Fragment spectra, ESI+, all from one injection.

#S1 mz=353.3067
{"productMz": [55.0547, 57.0704, 67.0546, 69.0702, 71.0858, 81.0702, 83.0859, 93.0704, 95.0860, 97.0654, 97.1017, 107.0860, 109.1015, 121.1016, 123.1173, 135.1172, 317.2855, 335.2961], "rel": [130, 175, 202, 228, 113, 340, 173, 135, 403, 85, 136, 131, 249, 158, 119, 114, 105, 999], "ion": ["C4H7+", "C4H9+", "C5H7+", "C5H9+", "C5H11+", "C6H9+", "C6H11+", "C7H9+", "C7H11+", "C6H9O+", "C7H13+", "C8H11+", "C8H13+", "C9H13+", "C9H15+", "C10H15+", "", ""]}
-> Composition C22H41O3+; not identified further. Confidence 0.99. RT = 7.8 min

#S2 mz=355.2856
{"productMz": [55.0547, 67.0545, 69.0702, 81.0701, 83.0858, 93.0703, 95.0859, 97.1016, 107.0859, 109.1015, 121.1015, 123.1171, 135.1172, 165.1282, 259.2426, 277.2535, 305.2486, 355.2838], "rel": [85, 76, 144, 168, 99, 93, 163, 71, 89, 103, 94, 65, 74, 62, 57, 309, 999, 56], "ion": ["C4H7+", "C5H7+", "C5H9+", "C6H9+", "C6H11+", "C7H9+", "C7H11+", "C7H13+", "C8H11+", "C8H13+", "C9H13+", "C9H15+", "C10H15+", "C11H17O+", "C19H31+ (C2H8O4 lost)", "C19H33O+ (C2H6O3 lost)", "C20H33O2+ (CH6O2 lost)", "precursor"]}
-> Likely formula C21H38O4 ([M+H]+, ion C21H39O4+). Confidence 0.93. RT = 7.6 min

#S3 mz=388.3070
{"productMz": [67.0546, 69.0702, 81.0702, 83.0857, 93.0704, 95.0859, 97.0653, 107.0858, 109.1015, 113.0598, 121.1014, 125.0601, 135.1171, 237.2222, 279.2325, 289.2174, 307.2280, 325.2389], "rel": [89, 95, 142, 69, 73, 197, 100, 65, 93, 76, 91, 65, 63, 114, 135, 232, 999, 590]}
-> Likely formula C21H38O5 ([M+NH4]+, ion C21H42NO5+). RT = 7.3 min

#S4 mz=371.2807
{"productMz": [55.0547, 67.0546, 69.0702, 81.0702, 83.0859, 93.0703, 95.0859, 97.0652, 107.0860, 109.1016, 121.1016, 135.1172, 237.2225, 279.2330, 289.2170, 307.2280, 321.2442, 325.2389], "rel": [126, 198, 168, 334, 128, 184, 392, 190, 176, 231, 191, 149, 161, 181, 278, 999, 341, 211], "ion": ["C4H7+", "C5H7+", "C5H9+", "C6H9+", "C6H11+", "C7H9+", "C7H11+", "C6H9O+", "C8H11+", "C8H13+", "C9H13+", "C10H15+", "", "", "C19H29O2+ (C2H10O3 lost)", "", "", ""]}
-> Likely formula C21H38O5 ([M+H]+, ion C21H39O5+). Confidence 0.77. RT = 7.3 min

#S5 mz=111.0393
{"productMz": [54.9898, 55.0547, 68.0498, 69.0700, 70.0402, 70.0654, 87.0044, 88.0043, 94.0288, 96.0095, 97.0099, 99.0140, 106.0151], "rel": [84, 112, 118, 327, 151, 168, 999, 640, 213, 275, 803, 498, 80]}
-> Unassigned. RT = 7.9 min

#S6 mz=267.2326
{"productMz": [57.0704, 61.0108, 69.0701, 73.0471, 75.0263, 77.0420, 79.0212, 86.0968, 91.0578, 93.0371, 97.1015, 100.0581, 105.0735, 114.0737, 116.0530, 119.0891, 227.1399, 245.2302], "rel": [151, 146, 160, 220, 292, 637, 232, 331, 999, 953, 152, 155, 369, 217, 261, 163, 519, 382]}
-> Fragments with one fitting formula: 97.1015 C7H13+, 69.0701 C5H9+, 57.0704 C4H9+. RT = 7.8 min

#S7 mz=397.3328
{"productMz": [55.0547, 57.0703, 67.0546, 69.0702, 79.0545, 81.0702, 83.0858, 93.0703, 95.0860, 97.1018, 107.0860, 109.1016, 121.1016, 123.1173, 135.1174, 149.1333, 163.1487, 333.2805], "rel": [235, 280, 468, 450, 253, 835, 403, 408, 953, 306, 324, 538, 467, 316, 465, 288, 218, 999], "ion": ["C4H7+", "C4H9+", "C5H7+", "C5H9+", "C6H7+", "C6H9+", "C6H11+", "C7H9+", "C7H11+", "C7H13+", "C8H11+", "C8H13+", "C9H13+", "C9H15+", "C10H15+", "C11H17+", "C12H19+", ""]}
-> Composition C24H45O4+; not identified further. Confidence 0.97. RT = 8.0 min

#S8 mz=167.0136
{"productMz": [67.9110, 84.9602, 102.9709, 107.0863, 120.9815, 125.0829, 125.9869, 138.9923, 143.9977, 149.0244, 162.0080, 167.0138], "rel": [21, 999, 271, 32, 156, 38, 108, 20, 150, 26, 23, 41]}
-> Likely inorganic or metal-containing ion. Confidence 0.80. RT = 8.0 min

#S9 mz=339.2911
{"productMz": [55.0548, 57.0704, 67.0546, 69.0703, 79.0545, 81.0702, 83.0859, 85.0652, 93.0705, 95.0860, 97.0653, 107.0860, 109.1017, 121.1017, 123.1172, 135.1173, 303.2696, 321.2806], "rel": [137, 231, 278, 215, 157, 511, 231, 141, 225, 586, 198, 225, 333, 421, 165, 296, 306, 999], "ion": ["C4H7+", "C4H9+", "C5H7+", "C5H9+", "C6H7+", "C6H9+", "C6H11+", "C5H9O+", "C7H9+", "C7H11+", "C6H9O+", "C8H11+", "C8H13+", "C9H13+", "C9H15+", "C10H15+", "", ""]}
-> Composition C21H39O3+; not identified further. Likely class: Fatty Acyls. Confidence 1.00. RT = 7.6 min

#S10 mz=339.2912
{"productMz": [55.0547, 57.0340, 57.0704, 67.0546, 69.0702, 81.0702, 83.0858, 85.0651, 93.0703, 95.0860, 97.1018, 107.0860, 109.1016, 121.1016, 123.1172, 135.1174, 149.1331, 321.2805], "rel": [122, 124, 181, 181, 265, 427, 211, 130, 175, 440, 157, 146, 273, 171, 174, 158, 129, 999], "ion": ["C4H7+", "C3H5O+", "C4H9+", "C5H7+", "C5H9+", "C6H9+", "C6H11+", "C5H9O+", "C7H9+", "C7H11+", "C7H13+", "C8H11+", "C8H13+", "C9H13+", "C9H15+", "C10H15+", "C11H17+", ""]}
-> Composition C21H39O3+; not identified further. Likely class: Fatty Acyls. Confidence 1.00. RT = 7.2 min

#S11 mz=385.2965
{"productMz": [55.0547, 67.0546, 69.0702, 81.0702, 83.0858, 93.0704, 95.0859, 97.0652, 107.0861, 109.1016, 121.1015, 135.1171, 293.2483, 303.2328, 321.2439, 335.2588, 335.2963, 339.2548], "rel": [231, 462, 389, 724, 296, 377, 826, 251, 314, 427, 349, 299, 253, 542, 999, 329, 229, 254], "ion": ["C4H7+", "C5H7+", "C5H9+", "C6H9+", "C6H11+", "C7H9+", "C7H11+", "C6H9O+", "C8H11+", "C8H13+", "C9H13+", "C10H15+", "C19H33O2+ (C3H8O3 lost)", "C20H31O2+ (C2H10O3 lost)", "", "C21H35O3+ (CH6O2 lost)", "", ""]}
-> Composition C22H41O5+; not identified further. Confidence 0.99. RT = 7.8 min

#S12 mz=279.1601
{"productMz": [57.0704, 149.0241, 151.0636, 152.0671, 166.0870, 167.0905], "rel": [103, 999, 230, 215, 306, 331], "ion": ["C4H9+", "C8H5O3+", "", "", "", ""]}
-> [M+H]+ of C16H22O4; a weak lead is Dibutyl phthalate, CCCCOC(=O)c1ccccc1C(=O)OCCCC or something close to it. Likely class: Benzene and substituted derivatives. This scan alone may not settle the call. Confidence 0.60. RT = 7.4 min.
Ranked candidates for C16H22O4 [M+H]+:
0.60 Dibutyl phthalate, CCCCOC(=O)c1ccccc1C(=O)OCCCC
0.06 Diisobutyl phthalate, CC(C)COC(=O)c1ccccc1C(=O)OCC(C)C
0.34 something else

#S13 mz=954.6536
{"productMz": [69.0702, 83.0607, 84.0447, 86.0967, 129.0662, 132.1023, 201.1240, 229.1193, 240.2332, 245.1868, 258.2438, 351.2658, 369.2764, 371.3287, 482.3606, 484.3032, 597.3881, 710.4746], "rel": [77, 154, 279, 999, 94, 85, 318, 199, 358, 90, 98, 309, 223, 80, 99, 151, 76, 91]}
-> Fragments with one fitting formula: 132.1023 C6H14NO2+, 129.0662 C5H9N2O2+, 86.0967 C5H12N+, 84.0447 C4H6NO+, 83.0607 C4H7N2+, 69.0702 C5H9+. RT = 7.4 min

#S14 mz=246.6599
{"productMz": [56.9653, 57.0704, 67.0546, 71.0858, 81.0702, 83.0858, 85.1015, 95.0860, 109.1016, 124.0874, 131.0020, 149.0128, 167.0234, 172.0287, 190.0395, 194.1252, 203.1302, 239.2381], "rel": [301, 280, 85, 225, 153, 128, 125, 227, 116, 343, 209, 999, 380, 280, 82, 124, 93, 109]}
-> Unknown. RT = 7.8 min

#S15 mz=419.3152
{"productMz": [55.0547, 57.0704, 67.0546, 69.0702, 71.0858, 79.0547, 81.0702, 83.0859, 85.1016, 93.0703, 95.0859, 97.1019, 107.0859, 109.1018, 121.1016, 149.0241, 359.2966, 419.3163], "rel": [22, 81, 27, 28, 134, 12, 37, 14, 69, 18, 40, 11, 17, 16, 11, 165, 11, 999], "ion": ["C4H7+", "C4H9+", "C5H7+", "C5H9+", "C5H11+", "C6H7+", "C6H9+", "C6H11+", "C6H13+", "C7H9+", "C7H11+", "C7H13+", "C8H11+", "C8H13+", "C9H13+", "C8H5O3+", "", "precursor"]}
-> [M+H]+ of C26H42O4; a weak lead is Diisononyl phthalate, CC(C)CCCCCCOC(=O)c1ccccc1C(=O)OCCCCCCC(C)C or something close to it. Likely class: Benzene and substituted derivatives. Confidence 0.69. RT = 7.8 min.
Ranked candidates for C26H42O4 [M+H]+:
0.33 Diisononyl phthalate, CC(C)CCCCCCOC(=O)c1ccccc1C(=O)OCCCCCCC(C)C
0.05 Dinonyl phthalate, CCCCCCCCCOC(=O)c1ccccc1C(=O)OCCCCCCCCC
0.05 Bis(3,5,5-trimethylhexyl) phthalate, CC(CCOC(=O)c1ccccc1C(=O)OCCC(C)CC(C)(C)C)CC(C)(C)C
0.04 Maxacalcitol, C=C1C(=CC=C2CCCC3(C)C2CCC3C(C)OCCC(C)(C)O)CC(O)CC1O
0.53 something else

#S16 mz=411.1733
{"productMz": [79.0545, 81.0701, 95.0494, 95.0859, 103.0547, 105.0703, 121.0653, 123.0808, 165.0705, 166.0783, 179.0861, 180.0936, 181.1017, 194.1095, 209.1327, 289.0993, 307.1107, 411.1734], "rel": [108, 38, 28, 43, 59, 241, 41, 26, 41, 38, 151, 30, 31, 119, 35, 69, 24, 999], "ion": ["C6H7+", "C6H9+", "C6H7O+", "C7H11+", "C8H7+", "C8H9+", "C8H9O+", "C8H11O+", "C13H9+", "C13H10+•", "C14H11+", "C14H12+•", "C14H13+", "C15H14+•", "C16H17+", "C16H18O3P+", "C23H15O+", "precursor"]}
-> [M+H]+ of C24H27O4P; a weak lead is Trixylyl phosphate, Cc1cc(C)cc(OP(=O)(Oc2ccc(C)cc2C)Oc2cccc(C)c2C)c1 or something close to it. Likely class: Organic phosphoric acids and derivatives. Confidence 0.59. RT = 7.9 min

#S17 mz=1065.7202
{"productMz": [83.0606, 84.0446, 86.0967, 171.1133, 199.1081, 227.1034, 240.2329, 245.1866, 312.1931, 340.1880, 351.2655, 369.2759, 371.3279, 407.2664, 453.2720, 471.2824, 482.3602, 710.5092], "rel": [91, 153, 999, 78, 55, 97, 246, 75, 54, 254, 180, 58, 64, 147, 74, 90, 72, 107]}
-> Fragments with one fitting formula: 171.1133 C8H15N2O2+, 86.0967 C5H12N+, 84.0446 C4H6NO+, 83.0606 C4H7N2+. RT = 7.6 min

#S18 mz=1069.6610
{"productMz": [83.0606, 84.0446, 86.0967, 155.1184, 180.1023, 183.1134, 197.1289, 201.1239, 240.2329, 247.1116, 261.1274, 351.2655, 362.1394, 369.2762, 475.2233, 482.3596, 719.4039, 1005.6641], "rel": [137, 324, 999, 145, 542, 162, 122, 169, 343, 126, 311, 264, 230, 183, 315, 148, 210, 123], "ion": ["C4H7N2+", "C4H6NO+", "C5H12N+", "C8H15N2O+", "C10H14NO2+", "C9H15N2O2+", "C10H17N2O2+", "C9H17N2O3+", "C15H30NO+", "", "", "C20H35N2O3+", "", "", "", "", "C29H55N10O11+", ""]}
-> Best ion formula, uncertain: C49H89N12O14+. Confidence 0.55. RT = 7.5 min

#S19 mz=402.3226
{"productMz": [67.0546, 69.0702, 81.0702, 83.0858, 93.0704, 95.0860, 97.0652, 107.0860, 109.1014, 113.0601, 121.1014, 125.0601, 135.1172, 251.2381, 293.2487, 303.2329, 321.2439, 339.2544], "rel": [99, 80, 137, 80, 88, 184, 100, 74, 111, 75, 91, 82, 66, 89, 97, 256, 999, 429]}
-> Likely formula C22H40O5 ([M+NH4]+, ion C22H44NO5+). RT = 7.7 min

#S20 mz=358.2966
{"productMz": [67.0545, 69.0702, 79.0544, 81.0702, 83.0858, 93.0703, 95.0858, 97.1016, 107.0858, 109.1015, 121.1015, 135.1171, 149.1328, 245.2268, 263.2380, 273.2214, 291.2326, 327.2544], "rel": [217, 220, 130, 256, 175, 268, 283, 152, 183, 124, 364, 206, 113, 128, 138, 131, 999, 887], "ion": ["C5H7+", "C5H9+", "C6H7+", "C6H9+", "C6H11+", "C7H9+", "C7H11+", "C7H13+", "C8H11+", "C8H13+", "C9H13+", "C10H15+", "C11H17+", "C18H29+", "", "C19H29O+ (CH11NO3 lost)", "C19H31O2+ (CH9NO2 lost)", ""]}
-> A weak lead: FA 19:2;O2 methyl ester, C20H36O4, [M+NH4]+. Confidence 0.51. RT = 7.5 min

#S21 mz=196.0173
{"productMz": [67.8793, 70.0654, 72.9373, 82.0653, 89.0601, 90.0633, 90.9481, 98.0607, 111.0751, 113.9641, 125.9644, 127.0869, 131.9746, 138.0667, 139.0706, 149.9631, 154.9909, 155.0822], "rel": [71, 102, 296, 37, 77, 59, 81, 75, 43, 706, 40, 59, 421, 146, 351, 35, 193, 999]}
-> Reads as iron adduct ion (FeC6H10N3O+). Confidence 0.91. RT = 7.7 min

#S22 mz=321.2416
{"productMz": [55.0546, 57.0704, 67.0546, 69.0703, 71.0858, 81.0702, 83.0857, 93.0703, 95.0859, 97.1017, 107.0861, 109.1014, 121.1015, 123.1172, 135.1171, 149.0240, 163.1489, 321.2415], "rel": [65, 119, 132, 124, 64, 219, 69, 90, 222, 68, 71, 133, 77, 64, 60, 467, 43, 999], "ion": ["C4H7+", "C4H9+", "C5H7+", "C5H9+", "C5H11+", "C6H9+", "C6H11+", "C7H9+", "C7H11+", "C7H13+", "C8H11+", "C8H13+", "C9H13+", "C9H15+", "C10H15+", "", "C12H19+", "precursor"]}
-> Composition C20H33O3+; not identified further. Confidence 1.00. RT = 7.5 min

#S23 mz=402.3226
{"productMz": [67.0546, 69.0702, 81.0701, 83.0859, 93.0703, 95.0860, 107.0859, 109.1015, 121.1016, 123.1169, 135.1170, 275.2385, 285.2220, 293.2478, 303.2329, 307.2642, 321.2440, 353.2694], "rel": [154, 124, 308, 111, 136, 300, 109, 194, 171, 87, 107, 94, 103, 149, 433, 91, 999, 179], "ion": ["C5H7+", "C5H9+", "C6H9+", "C6H11+", "C7H9+", "C7H11+", "C8H11+", "C8H13+", "C9H13+", "C9H15+", "C10H15+", "", "C20H29O+", "C19H33O2+", "C20H31O2+ (C2H13NO3 lost)", "C20H35O2+ (C2H9NO3 lost)", "", "C21H37O4+ (CH7NO lost)"]}
-> Likely formula C22H40O5 ([M+NH4]+, ion C22H44NO5+). Confidence 0.98. RT = 7.3 min

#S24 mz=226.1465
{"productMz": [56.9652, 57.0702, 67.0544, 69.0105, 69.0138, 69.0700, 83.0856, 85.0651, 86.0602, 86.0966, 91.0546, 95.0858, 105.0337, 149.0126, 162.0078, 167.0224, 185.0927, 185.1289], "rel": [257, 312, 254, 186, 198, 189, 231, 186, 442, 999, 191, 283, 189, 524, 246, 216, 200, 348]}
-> Not annotated. RT = 7.8 min

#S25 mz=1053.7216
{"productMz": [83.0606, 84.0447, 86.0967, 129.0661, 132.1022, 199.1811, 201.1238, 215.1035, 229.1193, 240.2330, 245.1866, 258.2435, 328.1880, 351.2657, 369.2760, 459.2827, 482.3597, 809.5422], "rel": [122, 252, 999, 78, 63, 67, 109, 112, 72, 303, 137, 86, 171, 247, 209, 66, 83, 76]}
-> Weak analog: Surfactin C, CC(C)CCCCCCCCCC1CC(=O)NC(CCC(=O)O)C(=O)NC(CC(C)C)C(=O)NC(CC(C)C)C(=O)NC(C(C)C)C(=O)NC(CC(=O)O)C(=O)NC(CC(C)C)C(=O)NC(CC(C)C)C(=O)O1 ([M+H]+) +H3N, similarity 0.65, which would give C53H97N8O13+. Fragments with one fitting formula: 132.1022 C6H14NO2+, 129.0661 C5H9N2O2+, 86.0967 C5H12N+, 84.0447 C4H6NO+, 83.0606 C4H7N2+. RT = 7.3 min

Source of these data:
Organism: Bacillus licheniformis
Acquired on: Q Exactive Plus
Preparation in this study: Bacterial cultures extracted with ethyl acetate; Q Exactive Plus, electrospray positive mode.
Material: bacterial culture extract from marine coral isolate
Extract: ethyl acetate
Method: Q Exactive Plus, positive ESI
Study: 18 Bacterial Strains 03092020
Keywords: marine, bacteria
Repository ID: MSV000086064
